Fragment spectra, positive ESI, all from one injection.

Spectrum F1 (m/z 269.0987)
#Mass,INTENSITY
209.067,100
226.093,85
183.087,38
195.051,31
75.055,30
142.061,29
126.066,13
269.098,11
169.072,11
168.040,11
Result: Losses from the precursor: HNCO to 226.093. C9H13N6O4+; most likely C9H12N6O4 as [M+H]+. No structure assigned. Retention time: 478 s.

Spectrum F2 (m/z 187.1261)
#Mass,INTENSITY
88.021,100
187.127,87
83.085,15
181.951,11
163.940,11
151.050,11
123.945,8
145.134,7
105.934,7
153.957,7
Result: [M+H]+ of C9H18N2S; best candidate, uncertain: 3-cyclohexyl-1,1-dimethylthiourea, CN(C)C(=S)NC1CCCCC1. Retention time: 478 s.
Chance of each structure for C9H18N2S [M+H]+: 3-cyclohexyl-1,1-dimethylthiourea, CN(C)C(=S)NC1CCCCC1 (0.57); other (0.43)

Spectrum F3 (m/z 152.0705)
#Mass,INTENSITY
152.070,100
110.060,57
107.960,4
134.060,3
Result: Losses from the precursor: C2H2O to 110.060. Likely Acetaminophen, CC(=O)Nc1ccc(O)cc1 (C8H9NO2, [M+H]+). Retention time: 478 s.
Chance of each structure for C8H9NO2 [M+H]+: Acetaminophen, CC(=O)Nc1ccc(O)cc1 (0.72); other (0.28)

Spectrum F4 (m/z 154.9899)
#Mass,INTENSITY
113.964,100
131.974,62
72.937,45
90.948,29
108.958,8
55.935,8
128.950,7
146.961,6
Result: Likely inorganic or metal-containing ion. Retention time: 479 s.

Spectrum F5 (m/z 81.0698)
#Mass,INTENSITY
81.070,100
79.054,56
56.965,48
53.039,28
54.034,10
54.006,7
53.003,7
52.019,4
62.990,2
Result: Losses from the precursor: C2H4 to 53.039. Ion formula probably C6H9+. This spectrum alone may not be enough to confirm it. Retention time: 480 s.

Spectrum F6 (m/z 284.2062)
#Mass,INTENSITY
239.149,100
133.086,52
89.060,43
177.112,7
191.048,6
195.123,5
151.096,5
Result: Losses from the precursor: C2H7N to 239.149. [M+NH4]+ of C12H26O6; best candidate, uncertain: 3,6,9,12,15-Pentaoxaheptadecan-1-ol, CCOCCOCCOCCOCCOCCO. Likely class: Organooxygen compounds. Retention time: 481 s.
Chance of each structure for C12H26O6 [M+NH4]+: 3,6,9,12,15-Pentaoxaheptadecan-1-ol, CCOCCOCCOCCOCCOCCO (0.54); other (0.46)

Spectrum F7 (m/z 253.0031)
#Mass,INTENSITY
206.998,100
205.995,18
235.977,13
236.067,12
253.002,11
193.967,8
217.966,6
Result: Losses from the precursor: NH3 to 235.977, CH2O2 to 206.998. Retention time: 482 s.

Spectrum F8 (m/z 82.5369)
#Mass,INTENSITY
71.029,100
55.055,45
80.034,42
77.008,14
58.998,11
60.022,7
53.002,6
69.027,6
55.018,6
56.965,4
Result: No annotation. Retention time: 483 s.

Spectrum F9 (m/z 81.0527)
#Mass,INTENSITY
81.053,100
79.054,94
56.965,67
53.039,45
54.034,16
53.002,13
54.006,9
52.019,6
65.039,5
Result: No confident match or formula. Retention time: 483 s.

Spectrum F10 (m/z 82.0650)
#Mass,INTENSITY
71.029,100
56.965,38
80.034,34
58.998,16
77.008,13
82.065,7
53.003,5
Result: Ion formula C5H8N+; adduct and structure open. This ion alone may not settle the call. Some main peaks are unassigned, so the spectrum may be mixed. Retention time: 485 s.

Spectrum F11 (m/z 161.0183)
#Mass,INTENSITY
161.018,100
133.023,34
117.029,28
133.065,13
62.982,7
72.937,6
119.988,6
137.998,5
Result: Losses from the precursor: CO to 133.023, CO2 to 117.029. Retention time: 486 s.

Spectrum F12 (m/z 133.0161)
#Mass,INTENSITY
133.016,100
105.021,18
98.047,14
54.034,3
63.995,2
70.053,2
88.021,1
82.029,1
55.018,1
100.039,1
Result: Losses from the precursor: CO to 105.021. Ion formula probably C4H6ClN2O+. Retention time: 486 s.
Chance of each structure for C4H5ClN2O [M+H]+: 2-chloro-5-methyl-4H-pyrazol-3-one, CC1=NN(Cl)C(=O)C1 (0.18); 1-chloro-5-iminopyrrolidin-2-one, N=C1CCC(=O)N1Cl (0.15); other (0.67)

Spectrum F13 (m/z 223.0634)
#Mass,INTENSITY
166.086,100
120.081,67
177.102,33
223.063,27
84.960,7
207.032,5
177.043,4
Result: By mass alone: 120.081 C8H10N+. Often a marker: 120.081 (phenylalanine immonium); isomers are possible. Retention time: 488 s.

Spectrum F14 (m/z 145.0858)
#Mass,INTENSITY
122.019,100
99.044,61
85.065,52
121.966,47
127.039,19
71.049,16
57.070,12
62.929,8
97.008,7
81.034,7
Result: Losses from the precursor: C2H6O to 99.044, C2H4O2 to 85.065. C7H13O3+; most likely C7H12O3 as [M+H]+. No structure assigned. Some main peaks are unassigned, so the spectrum may be mixed. Retention time: 488 s.

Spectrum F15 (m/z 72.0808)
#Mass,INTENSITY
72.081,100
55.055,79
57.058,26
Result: Losses from the precursor: NH3 to 55.055. Ion formula C4H10N+; adduct and structure open. Retention time: 488 s.

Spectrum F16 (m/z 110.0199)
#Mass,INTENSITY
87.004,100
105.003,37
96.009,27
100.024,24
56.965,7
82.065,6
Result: Probably not a sample metabolite as such: magnesium adduct ion, MgC2H4N3O+. Retention time: 488 s.

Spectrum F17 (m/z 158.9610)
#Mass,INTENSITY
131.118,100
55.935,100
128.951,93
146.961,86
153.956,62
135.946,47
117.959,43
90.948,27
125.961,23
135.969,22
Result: Likely inorganic or metal-containing ion. Retention time: 489 s.

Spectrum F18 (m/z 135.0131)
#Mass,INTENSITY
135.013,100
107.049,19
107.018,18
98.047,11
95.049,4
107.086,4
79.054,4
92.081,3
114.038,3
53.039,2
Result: Losses from the precursor: CO to 107.018. By mass alone: 53.039 C4H5+. Retention time: 489 s.

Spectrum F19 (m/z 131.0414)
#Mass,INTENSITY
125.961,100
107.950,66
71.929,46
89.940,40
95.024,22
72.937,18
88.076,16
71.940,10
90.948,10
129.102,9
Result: Likely inorganic or metal-containing ion. Retention time: 490 s.

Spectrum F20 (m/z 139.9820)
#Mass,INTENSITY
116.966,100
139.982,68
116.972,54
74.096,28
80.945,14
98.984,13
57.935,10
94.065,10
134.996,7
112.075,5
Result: Likely inorganic or metal-containing ion. Retention time: 490 s.

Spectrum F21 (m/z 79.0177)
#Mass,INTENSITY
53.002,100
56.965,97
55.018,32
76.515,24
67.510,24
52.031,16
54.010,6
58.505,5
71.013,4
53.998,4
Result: Ion formula C5H3O+; adduct and structure open. May be an in-source fragment. Retention time: 492 s.

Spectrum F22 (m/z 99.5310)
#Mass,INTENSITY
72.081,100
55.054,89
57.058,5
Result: Not annotated. Retention time: 492 s.

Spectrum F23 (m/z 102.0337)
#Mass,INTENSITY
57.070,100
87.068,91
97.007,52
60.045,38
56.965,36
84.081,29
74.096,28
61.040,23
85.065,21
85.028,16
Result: Ion formula probably C7H4N+. This ion alone may not settle the call. Retention time: 493 s.

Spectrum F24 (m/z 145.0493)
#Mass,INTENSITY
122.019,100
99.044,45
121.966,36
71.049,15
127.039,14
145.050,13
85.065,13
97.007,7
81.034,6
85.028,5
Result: Losses from the precursor: H2O to 127.039, CH2O2 to 99.044, C2H2O3 to 71.049. Ion formula C6H9O4+; adduct and structure open. Some main peaks are unassigned, so the spectrum may be mixed. Retention time: 493 s.

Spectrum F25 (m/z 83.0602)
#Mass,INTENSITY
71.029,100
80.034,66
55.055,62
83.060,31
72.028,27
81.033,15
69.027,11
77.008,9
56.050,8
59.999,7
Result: C4H7N2+; most likely C4H6N2 as [M+H]+. No structure assigned. Some main peaks are unassigned, so the spectrum may be mixed. Retention time: 494 s.

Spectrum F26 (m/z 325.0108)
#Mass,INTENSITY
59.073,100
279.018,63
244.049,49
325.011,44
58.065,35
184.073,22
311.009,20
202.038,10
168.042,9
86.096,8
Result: By mass alone: 86.096 C5H12N+, 58.065 C3H8N+. Retention time: 494 s.

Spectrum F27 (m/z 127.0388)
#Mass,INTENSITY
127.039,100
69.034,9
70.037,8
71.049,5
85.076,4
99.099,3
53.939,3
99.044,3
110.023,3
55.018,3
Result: Losses from the precursor: CO to 99.044. Ion formula C6H7O3+; adduct and structure open. Retention time: 494 s.

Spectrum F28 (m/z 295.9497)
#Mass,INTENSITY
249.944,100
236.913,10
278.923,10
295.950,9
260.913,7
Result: Losses from the precursor: NH3 to 278.923, CH2O2 to 249.944. Retention time: 495 s.

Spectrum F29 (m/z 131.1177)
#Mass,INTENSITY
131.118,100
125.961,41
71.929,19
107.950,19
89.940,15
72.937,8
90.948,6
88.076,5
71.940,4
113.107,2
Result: Ion formula C6H15N2O+; adduct and structure open. Retention time: 495 s.

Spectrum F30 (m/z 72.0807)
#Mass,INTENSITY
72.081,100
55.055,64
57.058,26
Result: Losses from the precursor: NH3 to 55.055. C4H10N+; most likely C4H9N as [M+H]+. No structure assigned. Retention time: 495 s.
Chance of each structure: Pyrrolidine, C1CCNC1 as [M+H]+ (0.19); 1-amino-2-methylpropan-2-ol, CC(C)(O)CN as [M+H-H2O]+ (0.05); other (0.76)

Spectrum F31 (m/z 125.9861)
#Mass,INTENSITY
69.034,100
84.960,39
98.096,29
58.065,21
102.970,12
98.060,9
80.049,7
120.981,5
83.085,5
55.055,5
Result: Not annotated. Retention time: 496 s.

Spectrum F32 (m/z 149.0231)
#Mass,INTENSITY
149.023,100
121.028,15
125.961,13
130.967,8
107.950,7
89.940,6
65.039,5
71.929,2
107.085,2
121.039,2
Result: Likely inorganic or metal-containing ion. Retention time: 496 s.

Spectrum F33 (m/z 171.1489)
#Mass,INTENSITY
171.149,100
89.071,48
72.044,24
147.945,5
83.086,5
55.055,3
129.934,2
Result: C9H19N2O+; most likely C9H18N2O as [M+H]+. No structure assigned. Retention time: 498 s.
Chance of each structure for C9H18N2O [M+H]+: 3-Cyclohexyl-1,1-dimethylurea, CN(C)C(=O)NC1CCCCC1 (0.28); other (0.72)

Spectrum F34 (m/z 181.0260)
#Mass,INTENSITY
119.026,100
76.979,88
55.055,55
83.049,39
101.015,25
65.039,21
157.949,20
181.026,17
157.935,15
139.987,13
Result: Ion formula probably C7H10KO3+. This ion alone may not settle the call. Retention time: 500 s.

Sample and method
Organism: Homo sapiens
This injection: material: serum; method: LC-MS/MS positive, data-dependent MS2 setting IE0
Study: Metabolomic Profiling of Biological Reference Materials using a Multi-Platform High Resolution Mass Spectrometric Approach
Tags: Metabolomics, Biofluid
